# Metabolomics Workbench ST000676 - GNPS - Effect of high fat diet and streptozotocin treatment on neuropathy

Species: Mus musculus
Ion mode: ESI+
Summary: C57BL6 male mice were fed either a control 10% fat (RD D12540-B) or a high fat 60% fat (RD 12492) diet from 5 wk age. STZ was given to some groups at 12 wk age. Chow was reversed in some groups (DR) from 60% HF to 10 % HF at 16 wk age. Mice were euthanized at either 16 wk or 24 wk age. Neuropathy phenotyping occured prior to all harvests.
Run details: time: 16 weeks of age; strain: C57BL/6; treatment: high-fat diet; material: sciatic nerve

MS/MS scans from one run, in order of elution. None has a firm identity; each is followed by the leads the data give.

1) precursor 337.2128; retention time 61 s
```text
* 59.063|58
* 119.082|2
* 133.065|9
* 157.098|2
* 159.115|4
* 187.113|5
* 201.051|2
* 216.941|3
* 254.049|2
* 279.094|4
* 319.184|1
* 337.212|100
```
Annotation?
Composition C18H34KO3+; not identified further. This ion alone may not settle the call.

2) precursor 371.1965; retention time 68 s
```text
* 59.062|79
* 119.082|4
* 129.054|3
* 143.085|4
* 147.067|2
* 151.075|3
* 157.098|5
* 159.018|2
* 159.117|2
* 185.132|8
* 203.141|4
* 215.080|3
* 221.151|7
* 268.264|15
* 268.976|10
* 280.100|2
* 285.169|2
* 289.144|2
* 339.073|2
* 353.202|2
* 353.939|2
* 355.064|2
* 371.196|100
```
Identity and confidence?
Composition C21H27N2O4+; not identified further. This ion alone may not settle the call.

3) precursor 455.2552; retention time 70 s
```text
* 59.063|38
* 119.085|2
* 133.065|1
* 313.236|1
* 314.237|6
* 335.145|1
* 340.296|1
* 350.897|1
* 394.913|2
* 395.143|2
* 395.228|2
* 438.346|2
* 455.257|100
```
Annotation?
Losses from the precursor: C2H8NO4P to 314.237. Fragments with one fitting formula: 119.085 C9H11+. Formula: undetermined. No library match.

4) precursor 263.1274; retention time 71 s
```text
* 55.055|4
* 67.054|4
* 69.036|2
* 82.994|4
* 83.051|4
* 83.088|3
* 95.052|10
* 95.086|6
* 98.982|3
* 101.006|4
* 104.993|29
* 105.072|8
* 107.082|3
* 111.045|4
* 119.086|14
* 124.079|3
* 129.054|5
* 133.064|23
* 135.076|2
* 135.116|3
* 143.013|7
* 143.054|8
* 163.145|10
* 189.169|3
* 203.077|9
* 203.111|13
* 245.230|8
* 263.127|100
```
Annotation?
Tentative composition C15H19O4+. This scan alone may not settle the call.

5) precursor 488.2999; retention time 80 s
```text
* 74.097|2
* 119.086|21 "C9H11+"
* 129.055|1
* 133.065|27 "C9H9O+"
* 133.094|1
* 135.081|9 "C9H11O+"
* 141.089|3
* 151.074|1
* 177.128|5 "C12H17O+"
* 195.133|2
* 231.102|8 "C14H15O3+"
* 233.117|3 "C14H17O3+"
* 249.112|52 "C14H17O4+"
* 281.136|4 "C15H21O5+"
* 281.151|1
* 291.162|8
* 295.121|3
* 309.171|15 "C17H25O5+ (C11H17NO lost)"
* 383.189|2
* 391.318|1
* 391.346|5
* 408.373|5
* 415.211|33 "C24H31O6+ (C4H11N lost)"
* 425.229|7 "C26H33O5+ (C2H9NO lost)"
* 471.275|37 "C28H39O6+ (NH3 lost)"
* 471.324|2
* 488.300|100 "precursor"
```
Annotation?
Tentative composition C28H42NO6+.

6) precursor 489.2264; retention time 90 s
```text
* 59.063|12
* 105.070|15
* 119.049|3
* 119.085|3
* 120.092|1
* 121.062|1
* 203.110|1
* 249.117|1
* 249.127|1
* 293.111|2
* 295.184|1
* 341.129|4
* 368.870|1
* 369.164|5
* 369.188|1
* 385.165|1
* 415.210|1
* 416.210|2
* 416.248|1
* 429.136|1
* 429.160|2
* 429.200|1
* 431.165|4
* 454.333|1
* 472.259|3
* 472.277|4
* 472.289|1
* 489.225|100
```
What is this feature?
Fragments with one fitting formula: 119.085 C9H11+, 105.070 C8H9+. Formula: undetermined. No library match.

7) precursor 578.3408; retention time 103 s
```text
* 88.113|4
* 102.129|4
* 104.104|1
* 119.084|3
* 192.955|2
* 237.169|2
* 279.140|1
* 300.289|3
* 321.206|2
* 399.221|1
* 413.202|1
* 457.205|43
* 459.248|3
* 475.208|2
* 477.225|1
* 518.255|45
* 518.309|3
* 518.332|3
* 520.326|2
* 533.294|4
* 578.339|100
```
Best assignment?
Fragments with one fitting formula: 102.129 C6H16N+, 88.113 C5H14N+. Formula: undetermined. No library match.

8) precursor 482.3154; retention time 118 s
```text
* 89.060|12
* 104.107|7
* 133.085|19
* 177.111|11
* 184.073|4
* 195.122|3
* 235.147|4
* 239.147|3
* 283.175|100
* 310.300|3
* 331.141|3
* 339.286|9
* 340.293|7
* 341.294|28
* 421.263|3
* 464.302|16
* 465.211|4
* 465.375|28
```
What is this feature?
Fragments with one fitting formula: 104.107 C5H14NO+, 89.060 C4H9O2+. Formula: undetermined. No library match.

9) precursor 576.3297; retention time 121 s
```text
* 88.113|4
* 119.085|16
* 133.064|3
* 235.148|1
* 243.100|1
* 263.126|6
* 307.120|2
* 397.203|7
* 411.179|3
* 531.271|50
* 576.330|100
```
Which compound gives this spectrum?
Losses from the precursor: C2H7N to 531.271. Fragments with one fitting formula: 119.085 C9H11+, 88.113 C5H14N+. Ranked ion formulas (unconfirmed): C28H51NO9P+ (100% of fragment height); C35H46NO6+ (100% of fragment height). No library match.

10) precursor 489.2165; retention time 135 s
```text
* 147.020|12 "C5H8O3P+"
* 165.027|2
* 175.018|4
* 241.062|3
* 321.029|35 "C11H15O7P2+ (C12H24 lost)"
* 377.089|100 "C15H23O7P2+ (C8H16 lost)"
* 433.155|34 "C19H31O7P2+ (C4H8 lost)"
* 446.269|10
* 489.216|83 "precursor"
```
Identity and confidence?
Tentative composition C23H39O7P2+. This ion alone may not settle the call.

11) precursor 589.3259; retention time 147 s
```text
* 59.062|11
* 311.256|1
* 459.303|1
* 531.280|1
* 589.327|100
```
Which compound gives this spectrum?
Tentative composition C35H45N2O6+. This ion alone may not settle the call.

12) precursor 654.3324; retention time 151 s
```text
* 393.083|3
* 525.180|9 "C25H35O8P2+ (C8H19N lost)"
* 581.241|34 "C29H43O8P2+ (C4H11N lost)"
* 637.304|100 "C33H51O8P2+ (NH3 lost)"
* 654.331|23 "precursor"
```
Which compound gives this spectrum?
[M+NH4]+ of C33H50O8P2; best candidate, uncertain: CC(C)(C)c1ccc(OP2(=O)OCC3(CO2)COP(=O)(Oc2ccc(C(C)(C)C)cc2C(C)(C)C)OC3)c(C(C)(C)C)c1.
Candidates for C33H50O8P2 [M+NH4]+, with the chance of each: CC(C)(C)c1ccc(OP2(=O)OCC3(CO2)COP(=O)(Oc2ccc(C(C)(C)C)cc2C(C)(C)C)OC3)c(C(C)(C)C)c1 55% | other 45%

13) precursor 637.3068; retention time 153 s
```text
* 337.023|4 "C11H15O8P2+"
* 393.085|5 "C15H23O8P2+"
* 469.117|3 "C21H27O8P2+ (C12H24 lost)"
* 525.180|16 "C25H35O8P2+ (C8H16 lost)"
* 581.243|52 "C29H43O8P2+ (C4H8 lost)"
* 637.306|100 "precursor"
```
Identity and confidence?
Tentative composition C33H51O8P2+. This ion alone may not settle the call.

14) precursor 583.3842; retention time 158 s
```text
* 203.143|2
* 219.174|100 "C15H23O+"
* 583.383|87 "precursor"
```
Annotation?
Tentative composition C33H51N4O5+.
Candidates for C33H47N3O5 [M+NH4]+, with the chance of each: CC(C)(C)c1cc(Cn2c(=O)[nH]c(=O)n(Cc3cc(C(C)(C)C)c(O)c(C(C)(C)C)c3)c2=O)cc(C(C)(C)C)c1O 46% | other 54%

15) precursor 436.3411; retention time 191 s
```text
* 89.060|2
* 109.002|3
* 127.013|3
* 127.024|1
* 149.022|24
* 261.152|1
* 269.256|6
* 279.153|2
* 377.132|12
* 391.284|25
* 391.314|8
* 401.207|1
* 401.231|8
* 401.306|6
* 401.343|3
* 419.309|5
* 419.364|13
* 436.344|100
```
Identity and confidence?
Tentative composition C26H46NO4+.

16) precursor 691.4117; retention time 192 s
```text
* 301.140|30 "C16H22NaO4+"
* 347.212|10
* 385.234|2
* 405.221|2
* 407.235|2
* 413.265|89
* 576.513|17
* 629.495|2
* 630.338|3
* 630.471|5
* 631.480|30
* 691.416|100 "precursor"
```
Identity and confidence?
Tentative composition C40H60NaO8+. This scan alone may not settle the call.

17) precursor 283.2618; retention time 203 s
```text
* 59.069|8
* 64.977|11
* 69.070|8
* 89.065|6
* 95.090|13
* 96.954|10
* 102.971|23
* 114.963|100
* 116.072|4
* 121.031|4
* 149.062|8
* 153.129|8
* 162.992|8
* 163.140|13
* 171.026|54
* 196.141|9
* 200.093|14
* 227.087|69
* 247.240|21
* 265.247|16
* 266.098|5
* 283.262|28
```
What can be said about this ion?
Composition C18H35O2+; not identified further.

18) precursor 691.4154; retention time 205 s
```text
* 301.140|32 "C16H22NaO4+"
* 413.266|100
* 691.417|39 "precursor"
```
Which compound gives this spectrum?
Composition C40H60NaO8+; not identified further. This scan alone may not settle the call.

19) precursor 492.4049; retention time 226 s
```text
* 60.082|3
* 102.128|100 "C6H16N+"
* 149.022|4 "C8H5O3+"
* 391.286|6 "C24H39O4+ (C6H15N lost)"
* 475.300|3
* 492.401|71 "precursor"
```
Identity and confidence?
Tentative composition C30H54NO4+.
